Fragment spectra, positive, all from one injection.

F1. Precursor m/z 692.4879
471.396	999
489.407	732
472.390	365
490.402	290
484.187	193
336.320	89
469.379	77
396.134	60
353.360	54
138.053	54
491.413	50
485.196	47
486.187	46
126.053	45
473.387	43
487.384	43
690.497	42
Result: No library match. Ranked ion formulas (unconfirmed): C43H66NO6+ (score 0.17, explains 71%). Mass differences fit C8H13NO5 to 489.407. Eluted at 1055 s.

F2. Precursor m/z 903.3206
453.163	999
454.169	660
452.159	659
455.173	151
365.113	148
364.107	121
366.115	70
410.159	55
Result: Best ion formula, uncertain: C54H43N6O8+. Another ion of the same compound would help confirm this. Eluted at 1070 s.

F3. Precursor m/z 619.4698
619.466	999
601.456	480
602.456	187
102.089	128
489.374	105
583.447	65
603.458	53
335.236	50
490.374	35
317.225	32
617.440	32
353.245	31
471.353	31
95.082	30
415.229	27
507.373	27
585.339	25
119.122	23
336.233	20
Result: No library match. Ranked ion formulas (unconfirmed): C36H63N2O6+ (score 0.85, explains 77%). Top candidate: [M+H]+ of C36H62N2O6. Mass differences fit H2O to 601.456, 2 H2O to 583.447. Eluted at 1116 s.

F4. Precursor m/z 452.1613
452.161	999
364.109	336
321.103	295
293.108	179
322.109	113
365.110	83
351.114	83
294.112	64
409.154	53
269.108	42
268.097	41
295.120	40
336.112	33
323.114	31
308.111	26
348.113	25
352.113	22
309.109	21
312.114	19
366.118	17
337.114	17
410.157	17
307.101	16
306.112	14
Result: Ion C27H22N3O4+, likely [M+H]+ of C27H21N3O4; structure open. Likely class: Indoles and derivatives. Eluted at 1150 s.

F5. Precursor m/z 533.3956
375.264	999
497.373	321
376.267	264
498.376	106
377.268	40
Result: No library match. Ranked ion formulas (unconfirmed): C31H53N2O5+ (score 0.55, explains 96%). Top candidate: [M+H]+ of C31H52N2O5. Mass differences fit 2 H2O to 497.373. Eluted at 1034 s.

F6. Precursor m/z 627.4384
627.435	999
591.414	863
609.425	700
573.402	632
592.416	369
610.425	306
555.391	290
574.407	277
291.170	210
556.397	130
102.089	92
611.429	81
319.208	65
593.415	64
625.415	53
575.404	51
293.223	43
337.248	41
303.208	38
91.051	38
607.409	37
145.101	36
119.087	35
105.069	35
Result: Best ion formula, uncertain: C37H59N2O6+. Eluted at 944 s.

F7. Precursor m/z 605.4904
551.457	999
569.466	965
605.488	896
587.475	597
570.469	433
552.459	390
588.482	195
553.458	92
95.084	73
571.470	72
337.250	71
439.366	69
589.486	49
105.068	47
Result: Ion C36H65N2O5+, likely [M+H]+ of C36H64N2O5; structure open. Likely class: Steroids and steroid derivatives. Eluted at 1170 s.

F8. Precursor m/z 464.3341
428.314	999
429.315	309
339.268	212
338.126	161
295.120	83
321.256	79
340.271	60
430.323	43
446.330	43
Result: Likely CC(CCC(=O)NCCC(=O)O)C1CCC2C3CCC4CC(O)CCC4(C)C3CC(O)C12C or a close isomer (C27H45NO5, [M+H]+). Likely class: Steroids and steroid derivatives. Eluted at 1093 s.

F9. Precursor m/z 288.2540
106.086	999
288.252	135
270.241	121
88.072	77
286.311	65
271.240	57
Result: Tentatively Lauryl diethanolamide, CCCCCCCCCCCC(=O)N(CCO)CCO or a related isomer (C16H33NO3, [M+H]+). This scan alone may not settle the call. Eluted at 1181 s.
Candidates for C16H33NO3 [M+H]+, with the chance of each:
- Lauryl diethanolamide, CCCCCCCCCCCC(=O)N(CCO)CCO: 0.54
- N-(1,3-dihydroxybutan-2-yl)dodecanamide, CCCCCCCCCCCC(=O)NC(CO)C(C)O: 0.03
- not listed: 0.43

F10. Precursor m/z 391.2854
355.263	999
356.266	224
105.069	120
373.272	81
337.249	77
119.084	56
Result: Likely cholic acid, CC(CCC(=O)O)C1CCC2C3C(O)CC4CC(O)CCC4(C)C3CC(O)C12C or a close isomer (C24H40O5, [M+H-H2O]+). Likely class: Steroids and steroid derivatives. Eluted at 991 s.
Candidates, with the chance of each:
- Apocholic acid, CC(CCC(=O)O)C1CCC2=C3CCC4CC(O)CCC4(C)C3CC(O)C21C as [M+H]+: 0.30
- cholic acid, CC(CCC(=O)O)C1CCC2C3C(O)CC4CC(O)CCC4(C)C3CC(O)C12C as [M+H-H2O]+: 0.17
- 3a,7k-chenodeoxy-cholic-acid, CC(CCC(=O)O)C1CCC2C3C(=O)CC4CC(O)CCC4(C)C3CCC12C as [M+H]+: 0.08
- 3beta-Hydroxy-11-oxo-5beta-cholan-24-oic Acid, CC(CCC(=O)O)C1CCC2C3CCC4CC(O)CCC4(C)C3C(=O)CC12C as [M+H]+: 0.06
- not listed: 0.39

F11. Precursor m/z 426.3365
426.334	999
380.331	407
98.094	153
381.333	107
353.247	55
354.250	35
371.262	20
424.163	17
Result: Best ion formula, uncertain: C28H44NO2+. Eluted at 965 s.

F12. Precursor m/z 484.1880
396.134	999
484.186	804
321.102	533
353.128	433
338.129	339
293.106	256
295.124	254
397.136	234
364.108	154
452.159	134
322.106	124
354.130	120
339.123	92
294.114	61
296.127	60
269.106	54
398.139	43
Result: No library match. Formula: undetermined. Mass differences fit CH4O to 452.159, C6H10O4 to 338.129. Eluted at 1056 s.

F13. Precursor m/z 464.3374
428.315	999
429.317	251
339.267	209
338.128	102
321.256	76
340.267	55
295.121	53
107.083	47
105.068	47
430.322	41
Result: Likely CC(CCC(=O)NCCC(=O)O)C1CCC2C3CCC4CC(O)CCC4(C)C3CC(O)C12C or a close isomer (C27H45NO5, [M+H]+). Likely class: Steroids and steroid derivatives. Eluted at 1095 s.

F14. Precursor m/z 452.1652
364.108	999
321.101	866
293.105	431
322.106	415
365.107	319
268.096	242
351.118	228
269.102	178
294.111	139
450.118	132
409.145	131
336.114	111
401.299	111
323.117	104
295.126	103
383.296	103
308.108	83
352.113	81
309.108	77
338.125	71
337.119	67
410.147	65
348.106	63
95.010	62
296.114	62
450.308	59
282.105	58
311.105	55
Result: Ion C27H22N3O4+, likely [M+H]+ of C27H21N3O4; structure open. Likely class: Indoles and derivatives. Eluted at 1145 s.

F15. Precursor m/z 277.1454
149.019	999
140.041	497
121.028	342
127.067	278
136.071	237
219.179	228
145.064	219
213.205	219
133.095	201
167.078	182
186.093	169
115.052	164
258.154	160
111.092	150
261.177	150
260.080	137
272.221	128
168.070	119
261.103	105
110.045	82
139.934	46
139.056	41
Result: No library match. Formula: undetermined. Small ions: 133.095 C5H13N2O2+, 111.092 C6H11N2+. Eluted at 1111 s.

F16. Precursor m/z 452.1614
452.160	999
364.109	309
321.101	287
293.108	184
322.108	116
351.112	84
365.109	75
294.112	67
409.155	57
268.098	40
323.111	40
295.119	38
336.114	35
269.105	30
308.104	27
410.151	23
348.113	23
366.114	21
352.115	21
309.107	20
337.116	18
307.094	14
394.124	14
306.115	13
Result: Ion C27H22N3O4+, likely [M+H]+ of C27H21N3O4; structure open. Likely class: Indoles and derivatives. Eluted at 1071 s.

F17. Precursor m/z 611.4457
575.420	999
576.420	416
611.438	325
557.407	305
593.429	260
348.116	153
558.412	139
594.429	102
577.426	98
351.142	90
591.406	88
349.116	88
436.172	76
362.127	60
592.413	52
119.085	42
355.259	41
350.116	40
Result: Ion C37H59N2O5+, likely [M+H]+ of C37H58N2O5; structure open. Eluted at 1057 s.
Candidates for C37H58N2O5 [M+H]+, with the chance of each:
- CC(CCC(=O)NCCCCCNC(=O)Cc1ccccc1)C1CCC2C3C(O)CC4CC(O)CCC4(C)C3CC(O)C12C (in silico): 0.15
- Cc1ccc(C(=O)NCCCCCNC(=O)CCC(C)C2CCC3C4C(O)CC5CC(O)CCC5(C)C4CC(O)C23C)cc1 (in silico): 0.05
- not listed: 0.80

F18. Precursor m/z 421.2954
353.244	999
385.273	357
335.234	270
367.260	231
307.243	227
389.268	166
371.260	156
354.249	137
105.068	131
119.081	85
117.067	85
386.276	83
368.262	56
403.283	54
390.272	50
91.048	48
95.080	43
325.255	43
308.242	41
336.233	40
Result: Tentatively COC(=O)CCC(C)C1CCC2C3C(O)CC4CC(O)CCC4(C)C3CC(=O)C12C or a related isomer (C25H40O5, [M+H]+). Likely class: Steroids and steroid derivatives. Eluted at 1131 s.
Candidates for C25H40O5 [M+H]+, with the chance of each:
- COC(=O)CCC(C)C1CCC2C3C(O)CC4CC(O)CCC4(C)C3CC(=O)C12C: 0.38
- COC(=O)CCC(C)C1CCC2C3CCC4CC(O)CCC4(C)C3C(O)C(=O)C12C: 0.07
- not listed: 0.55

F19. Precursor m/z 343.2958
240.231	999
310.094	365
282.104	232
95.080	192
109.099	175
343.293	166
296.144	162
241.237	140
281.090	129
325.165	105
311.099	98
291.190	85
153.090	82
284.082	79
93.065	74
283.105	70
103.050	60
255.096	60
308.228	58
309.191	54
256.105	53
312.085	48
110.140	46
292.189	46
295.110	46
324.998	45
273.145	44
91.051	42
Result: Best ion formula, uncertain: C19H39N2O3+. Eluted at 956 s.

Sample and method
Species: Streptomyces fradiae
MS platform: micrOTOF-Q II
Preparation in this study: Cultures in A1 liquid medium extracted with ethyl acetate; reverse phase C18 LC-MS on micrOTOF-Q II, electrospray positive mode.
Extract: ethyl acetate
Material: bacterial culture extract
Method: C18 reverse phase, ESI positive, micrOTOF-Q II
Insecticidal activity class: A
Medium: A1 liquid medium
Dataset: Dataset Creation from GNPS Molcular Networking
Tags: Marine, Bacteria
